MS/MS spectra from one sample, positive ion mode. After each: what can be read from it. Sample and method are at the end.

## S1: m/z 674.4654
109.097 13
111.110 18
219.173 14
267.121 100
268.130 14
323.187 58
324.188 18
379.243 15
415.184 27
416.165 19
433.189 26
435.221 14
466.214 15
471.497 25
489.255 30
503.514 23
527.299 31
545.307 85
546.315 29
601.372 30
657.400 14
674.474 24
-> Tentatively CC(C)(C)c1cc(CCC(=O)OCC(CO)(CO)COC(=O)CCc2cc(C(C)(C)C)c(O)c(C(C)(C)C)c2)cc(C(C)(C)C)c1O (C39H60O8, [M+NH4]+). This scan alone may not settle the call. Observed at 583 s.
Peak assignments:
- 601.372: C35H53O8+
- 545.307: C31H45O8+
- 433.189: C23H29O8+
- 323.187: C18H27O5+
- 267.121: C14H19O5+
- 219.173: C15H23O+
Candidates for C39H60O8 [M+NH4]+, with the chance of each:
- 0.56 CC(C)(C)c1cc(CCC(=O)OCC(CO)(CO)COC(=O)CCc2cc(C(C)(C)C)c(O)c(C(C)(C)C)c2)cc(C(C)(C)C)c1O
- 0.44 other

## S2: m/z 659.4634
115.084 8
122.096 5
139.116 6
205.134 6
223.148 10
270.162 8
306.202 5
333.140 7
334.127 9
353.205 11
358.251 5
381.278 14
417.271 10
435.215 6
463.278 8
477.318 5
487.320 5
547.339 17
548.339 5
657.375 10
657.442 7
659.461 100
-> Likely formula C36H64N2O7 ([M+Na]+, ion C36H64N2NaO7+). This scan alone may not settle the call. Observed at 678 s.
Peak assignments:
- 659.461: C36H64N2NaO7+ precursor
- 547.339: C28H48N2NaO7+
- 487.320: C26H44N2NaO5+
- 435.215: C20H32N2NaO7+
- 306.202: C16H29NNaO3+
- 205.134: C12H17N2O+

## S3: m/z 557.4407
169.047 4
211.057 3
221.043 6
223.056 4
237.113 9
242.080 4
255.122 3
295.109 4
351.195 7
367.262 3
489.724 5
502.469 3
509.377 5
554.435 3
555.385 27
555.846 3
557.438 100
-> Ion formula C30H62NaO7+; adduct and structure open. Another ion of the same compound would help confirm this. Observed at 697 s.

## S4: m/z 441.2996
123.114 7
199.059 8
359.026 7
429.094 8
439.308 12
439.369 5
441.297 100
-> Ion formula probably C26H42NaO4+. Another ion of the same compound would help confirm this. Observed at 709 s.

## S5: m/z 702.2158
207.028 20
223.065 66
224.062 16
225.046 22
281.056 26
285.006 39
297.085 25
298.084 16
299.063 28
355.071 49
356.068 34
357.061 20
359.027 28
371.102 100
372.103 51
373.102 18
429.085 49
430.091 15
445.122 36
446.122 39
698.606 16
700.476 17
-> Reads as siloxane background ion. Observed at 697 s.

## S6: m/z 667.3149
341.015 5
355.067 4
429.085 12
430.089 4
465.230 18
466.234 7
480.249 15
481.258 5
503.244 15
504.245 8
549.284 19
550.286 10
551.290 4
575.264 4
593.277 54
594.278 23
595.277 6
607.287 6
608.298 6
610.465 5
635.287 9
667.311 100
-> Likely formula C38H42N4O7 ([M+H]+, ion C38H43N4O7+). Likely class: Tetrapyrroles and derivatives. Observed at 697 s.
Peak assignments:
- 667.311: C38H43N4O7+ precursor
- 635.287: C37H39N4O6+
- 607.287: C36H39N4O5+
- 593.277: C35H37N4O5+
- 575.264: C35H35N4O4+
- 429.085: C22H13N4O6+
- 355.067: C16H11N4O6+
Candidates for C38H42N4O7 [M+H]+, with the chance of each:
- 0.22 COC(=O)CCC1=C(C)c2cc3[nH]c(cc4nc(cc5[nH]c(cc1n2)c(C)c5CCC(=O)OC)C(CCC(=O)OC)=C4C)c(C)c3C(C)=O
- 0.05 C=Cc1c2[nH]c(c1C)C=C1N=C(C(=C(O)C(=O)OC)C3=NC(=CC4=NC(=C2)C(C)=C4CC)C(C)=C3C(=O)OC)C(CCC(=O)OCC)C1C
- 0.04 CCC1=C(C)C2=NC1=CC1=C(C)C3=C(O)C(C)(C(=O)OC)C(=C4NC(=CC5=NC(=C2)C(CC(=O)OC)=C5C)C(C)C4CCC(=O)OC)C3=N1
- 0.69 other

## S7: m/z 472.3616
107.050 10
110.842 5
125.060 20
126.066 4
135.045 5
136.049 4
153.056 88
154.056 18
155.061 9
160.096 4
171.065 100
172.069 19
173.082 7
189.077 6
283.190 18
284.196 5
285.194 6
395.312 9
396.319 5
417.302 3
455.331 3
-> Likely formula C26H46O6 ([M+NH4]+, ion C26H50NO6+). Observed at 674 s.
Peak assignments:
- 395.312: C24H43O4+
- 283.190: C16H27O4+
- 189.077: C8H13O5+
- 173.082: C8H13O4+
- 171.065: C8H11O4+
- 160.096: C7H14NO3+
- 153.056: C8H9O3+
- 135.045: C8H7O2+
- 125.060: C7H9O2+
- 107.050: C7H7O+

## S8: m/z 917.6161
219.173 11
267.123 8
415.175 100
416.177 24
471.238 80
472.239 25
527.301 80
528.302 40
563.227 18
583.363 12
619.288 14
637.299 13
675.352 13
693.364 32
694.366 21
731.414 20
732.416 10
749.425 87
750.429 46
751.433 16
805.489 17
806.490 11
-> Tentatively CC(C)(C)c1cc(CCC(=O)OCC(CO)(COC(=O)CCc2cc(C(C)(C)C)c(O)c(C(C)(C)C)c2)COC(=O)CCc2cc(C(C)(C)C)c(O)c(C(C)(C)C)c2)cc(C(C)(C)C)c1O (C56H84O10, [M+H]+). Observed at 712 s.
Peak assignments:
- 805.489: C48H69O10+
- 749.425: C44H61O10+
- 731.414: C44H59O9+
- 693.364: C40H53O10+
- 675.352: C40H51O9+
- 637.299: C36H45O10+
- 619.288: C36H43O9+
- 583.363: C35H51O7+
- 563.227: C32H35O9+
- 527.301: C31H43O7+
- 415.175: C23H27O7+
- 267.123: C14H19O5+
- 219.173: C15H23O+
Candidates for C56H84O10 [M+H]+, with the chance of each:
- 0.66 CC(C)(C)c1cc(CCC(=O)OCC(CO)(COC(=O)CCc2cc(C(C)(C)C)c(O)c(C(C)(C)C)c2)COC(=O)CCc2cc(C(C)(C)C)c(O)c(C(C)(C)C)c2)cc(C(C)(C)C)c1O
- 0.34 other

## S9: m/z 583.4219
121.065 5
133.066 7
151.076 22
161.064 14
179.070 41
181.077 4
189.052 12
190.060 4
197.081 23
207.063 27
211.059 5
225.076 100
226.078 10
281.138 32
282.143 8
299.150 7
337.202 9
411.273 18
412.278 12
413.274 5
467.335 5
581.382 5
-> Likely formula C33H58O8 ([M+H]+, ion C33H59O8+). Another ion of the same compound would help confirm this. Observed at 719 s.
Peak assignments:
- 467.335: C27H47O6+
- 411.273: C23H39O6+
- 337.202: C19H29O5+
- 299.150: C15H23O6+
- 281.138: C15H21O5+
- 225.076: C11H13O5+
- 211.059: C10H11O5+
- 207.063: C11H11O4+
- 197.081: C10H13O4+
- 179.070: C10H11O3+
- 151.076: C9H11O2+
- 133.066: C9H9O+
- 121.065: C8H9O+

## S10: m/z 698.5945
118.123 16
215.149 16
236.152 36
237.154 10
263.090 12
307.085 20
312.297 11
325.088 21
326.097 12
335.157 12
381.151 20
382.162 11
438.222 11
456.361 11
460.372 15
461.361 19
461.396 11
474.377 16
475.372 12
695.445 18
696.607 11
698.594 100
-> Ion formula probably C41H80NO7+. This scan alone may not settle the call. Observed at 715 s.

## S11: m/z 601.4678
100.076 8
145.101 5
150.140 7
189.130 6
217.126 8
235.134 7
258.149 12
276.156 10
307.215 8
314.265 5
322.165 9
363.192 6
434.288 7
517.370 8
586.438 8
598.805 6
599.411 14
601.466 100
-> Likely formula C32H66O8 ([M+Na]+, ion C32H66NaO8+). Likely class: Organooxygen compounds. Another ion of the same compound would help confirm this. Observed at 695 s.
Peak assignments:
- 601.466: C32H66NaO8+ precursor
- 517.370: C26H54NaO8+
- 307.215: C15H31O6+
- 235.134: C14H19O3+
- 189.130: C13H17O+

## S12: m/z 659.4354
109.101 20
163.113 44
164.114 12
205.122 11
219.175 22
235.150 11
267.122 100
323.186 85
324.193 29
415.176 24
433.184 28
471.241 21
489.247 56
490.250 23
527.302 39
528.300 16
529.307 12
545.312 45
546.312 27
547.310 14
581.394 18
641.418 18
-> Ion formula probably C39H61O8+. What was isolated is the M+2 isotope of that ion. Observed at 581 s.

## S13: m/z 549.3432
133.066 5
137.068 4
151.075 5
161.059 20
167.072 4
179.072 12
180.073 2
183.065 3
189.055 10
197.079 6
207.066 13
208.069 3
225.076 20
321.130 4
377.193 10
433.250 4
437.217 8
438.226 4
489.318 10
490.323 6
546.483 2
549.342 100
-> Ion formula probably C29H50NaO8+. Observed at 648 s.
Peak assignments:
- 549.342: C29H50NaO8+ precursor
- 489.318: C27H46NaO6+
- 437.217: C21H34NaO8+
- 377.193: C19H30NaO6+
- 321.130: C15H22NaO6+
- 225.076: C11H13O5+
- 207.066: C11H11O4+
- 189.055: C11H9O3+
- 179.072: C10H11O3+
- 167.072: C9H11O3+
- 151.075: C9H11O2+
- 133.066: C9H9O+

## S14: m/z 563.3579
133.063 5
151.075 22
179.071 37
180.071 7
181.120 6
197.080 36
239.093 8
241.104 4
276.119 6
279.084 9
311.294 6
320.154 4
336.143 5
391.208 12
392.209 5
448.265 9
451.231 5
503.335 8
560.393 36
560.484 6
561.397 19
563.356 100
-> Ion formula probably C30H52NaO8+. Observed at 665 s.
Peak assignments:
- 563.356: C30H52NaO8+ precursor
- 503.335: C28H48NaO6+
- 451.231: C22H36NaO8+
- 391.208: C20H32NaO6+
- 311.294: C20H39O2+
- 239.093: C12H15O5+
- 181.120: C9H18NaO2+
- 179.071: C10H11O3+
- 151.075: C9H11O2+

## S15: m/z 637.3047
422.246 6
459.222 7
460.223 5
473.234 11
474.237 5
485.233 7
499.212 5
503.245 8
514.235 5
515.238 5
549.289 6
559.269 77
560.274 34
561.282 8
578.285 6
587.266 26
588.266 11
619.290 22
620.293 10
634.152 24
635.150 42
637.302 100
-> Ion formula probably C37H41N4O6+. Observed at 660 s.
Peak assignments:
- 637.302: C37H41N4O6+ precursor
- 619.290: C37H39N4O5+
- 587.266: C36H35N4O4+
- 559.269: C35H35N4O3+
- 549.289: C34H37N4O3+
- 499.212: C31H31O6+

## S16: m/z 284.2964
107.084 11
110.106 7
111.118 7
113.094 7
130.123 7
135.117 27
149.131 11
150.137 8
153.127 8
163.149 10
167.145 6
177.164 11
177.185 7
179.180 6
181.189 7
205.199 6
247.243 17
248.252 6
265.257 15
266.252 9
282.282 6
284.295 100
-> Ion formula probably C18H38NO+. This scan alone may not settle the call. Observed at 618 s.

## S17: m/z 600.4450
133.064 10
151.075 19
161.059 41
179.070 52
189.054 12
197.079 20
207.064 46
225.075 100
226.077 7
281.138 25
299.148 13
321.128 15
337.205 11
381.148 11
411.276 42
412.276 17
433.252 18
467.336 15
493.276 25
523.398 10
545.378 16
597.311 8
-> Likely formula C33H58O8 ([M+NH4]+, ion C33H62NO8+). Another ion of the same compound would help confirm this. Observed at 720 s.
Peak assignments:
- 523.398: C31H55O6+
- 467.336: C27H47O6+
- 411.276: C23H39O6+
- 299.148: C15H23O6+
- 281.138: C15H21O5+
- 225.075: C11H13O5+
- 207.064: C11H11O4+
- 197.079: C10H13O4+
- 189.054: C11H9O3+
- 179.070: C10H11O3+
- 161.059: C10H9O2+
- 151.075: C9H11O2+
- 133.064: C9H9O+

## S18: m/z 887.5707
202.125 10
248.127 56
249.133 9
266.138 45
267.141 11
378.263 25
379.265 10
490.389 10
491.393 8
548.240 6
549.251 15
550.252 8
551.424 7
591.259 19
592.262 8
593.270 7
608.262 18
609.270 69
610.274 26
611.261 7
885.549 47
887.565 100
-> Likely formula C55H74N4O6 ([M+H]+, ion C55H75N4O6+). Likely class: Tetrapyrroles and derivatives. Observed at 689 s.
Peak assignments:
- 887.565: C55H75N4O6+ precursor
- 609.270: C35H37N4O6+
- 591.259: C35H35N4O5+
- 549.251: C33H33N4O4+
- 548.240: C35H34NO5+
- 266.138: C14H20NO4+
Candidates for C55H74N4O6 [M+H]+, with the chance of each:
- 0.08 Bacteriochlorophyll B, CC=C1c2cc3[nH]c4c(c3C)C(=O)C(C(=O)OC)c4c3nc(cc4[nH]c(cc(n2)C1C)c(C(C)=O)c4C)C(C)C3CCC(=O)OCC=C(C)CCCC(C)CCCC(C)CCCC(C)C
- 0.05 C=Cc1c2[nH]c(c1C)C=C1NC(=C3c4[nH]c(c(C)c4C(=O)C3C(=O)OC)C=c3[nH]c(c(C=O)c3CC)=C2)C(CCC(=O)OCC=C(C)CCCC(C)CCCC(C)CCCC(C)C)C1C
- 0.87 other

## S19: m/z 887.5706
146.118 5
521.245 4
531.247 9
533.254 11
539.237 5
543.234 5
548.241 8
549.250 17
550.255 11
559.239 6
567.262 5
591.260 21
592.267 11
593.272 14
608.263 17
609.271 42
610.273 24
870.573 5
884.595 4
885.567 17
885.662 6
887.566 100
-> Ion formula probably C55H75N4O6+. Likely class: Tetrapyrroles and derivatives. Observed at 721 s.
Peak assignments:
- 887.566: C55H75N4O6+ precursor
- 609.271: C35H37N4O6+
- 593.272: C35H37N4O5+
- 592.267: C37H38NO6+
- 591.260: C35H35N4O5+
- 567.262: C33H35N4O5+
- 559.239: C34H31N4O4+
- 550.255: C35H36NO5+
- 549.250: C33H33N4O4+
- 548.241: C35H34NO5+
- 539.237: C34H35O6+
- 533.254: C33H33N4O3+
- 531.247: C31H35N2O6+
- 146.118: C7H16NO2+
Candidates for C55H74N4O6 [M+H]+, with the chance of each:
- 0.14 Bacteriochlorophyll B, CC=C1c2cc3[nH]c4c(c3C)C(=O)C(C(=O)OC)c4c3nc(cc4[nH]c(cc(n2)C1C)c(C(C)=O)c4C)C(C)C3CCC(=O)OCC=C(C)CCCC(C)CCCC(C)CCCC(C)C
- 0.05 C=Cc1c(C)c2cc3nc(c4c5[nH]c(cc6nc(cc1[nH]2)C(CO)=C6CC)c(C)c5C(O)=C4C(=O)OC)C(CCC(=O)OCC=C(C)CCCC(C)CCCC(C)CCCC(C)C)C3C
- 0.04 C=Cc1c2[nH]c(c1C)C=C1NC(=C3c4[nH]c(c(C)c4C(=O)C3C(=O)OC)C=c3[nH]c(c(C=O)c3CC)=C2)C(CCC(=O)OCC=C(C)CCCC(C)CCCC(C)CCCC(C)C)C1C
- 0.03 C=Cc1c(=CO)c2cc3nc(c4c5nc(cc6[nH]c(cc1[nH]2)c(C)c6CC)=C(C)C5=C(O)C4C(=O)OC)C(CCC(=O)OCC=C(C)CCCC(C)CCCC(C)CCCC(C)C)C3C
- 0.74 other

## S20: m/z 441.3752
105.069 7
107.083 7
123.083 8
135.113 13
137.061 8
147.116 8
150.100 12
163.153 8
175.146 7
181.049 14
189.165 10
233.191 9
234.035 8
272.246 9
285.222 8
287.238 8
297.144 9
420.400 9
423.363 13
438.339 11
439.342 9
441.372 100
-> Ion formula probably C30H49O2+. Observed at 650 s.

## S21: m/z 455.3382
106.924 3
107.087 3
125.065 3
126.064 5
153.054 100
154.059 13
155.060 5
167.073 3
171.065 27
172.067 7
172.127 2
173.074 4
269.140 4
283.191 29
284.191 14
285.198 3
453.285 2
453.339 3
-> Ion formula probably C26H47O6+. Another ion of the same compound would help confirm this. Observed at 668 s.
Peak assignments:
- 283.191: C16H27O4+
- 171.065: C8H11O4+
- 153.054: C8H9O3+

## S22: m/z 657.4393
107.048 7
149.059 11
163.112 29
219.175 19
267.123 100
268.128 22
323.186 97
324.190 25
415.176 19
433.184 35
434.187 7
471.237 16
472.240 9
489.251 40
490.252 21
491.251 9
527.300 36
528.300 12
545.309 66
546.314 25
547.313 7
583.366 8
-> Tentatively CC(C)(C)c1cc(CCC(=O)OCC(CO)(CO)COC(=O)CCc2cc(C(C)(C)C)c(O)c(C(C)(C)C)c2)cc(C(C)(C)C)c1O (C39H60O8, [M+H]+). Likely class: Benzene and substituted derivatives. Observed at 582 s.
Peak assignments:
- 583.366: C35H51O7+
- 545.309: C31H45O8+
- 527.300: C31H43O7+
- 489.251: C27H37O8+
- 471.237: C27H35O7+
- 433.184: C23H29O8+
- 415.176: C23H27O7+
- 323.186: C18H27O5+
- 267.123: C14H19O5+
- 219.175: C15H23O+
- 163.112: C11H15O+
- 149.059: C9H9O2+
- 107.048: C7H7O+
Candidates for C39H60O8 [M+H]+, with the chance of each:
- 0.59 CC(C)(C)c1cc(CCC(=O)OCC(CO)(CO)COC(=O)CCc2cc(C(C)(C)C)c(O)c(C(C)(C)C)c2)cc(C(C)(C)C)c1O
- 0.04 CC(C)(C)c1cc(CCC(=O)OCC(C)(COC(=O)CCc2cc(C(C)(C)C)c(O)c(C(C)(C)C)c2)C(O)O)cc(C(C)(C)C)c1O
- 0.37 other

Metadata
Species: Cyanobacteria
MS platform: maXis
Preparation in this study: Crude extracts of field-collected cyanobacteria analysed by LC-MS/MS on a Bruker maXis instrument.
Run details: method: maXis LC-MS/MS; material: field-collected marine cyanobacteria crude extract
Project: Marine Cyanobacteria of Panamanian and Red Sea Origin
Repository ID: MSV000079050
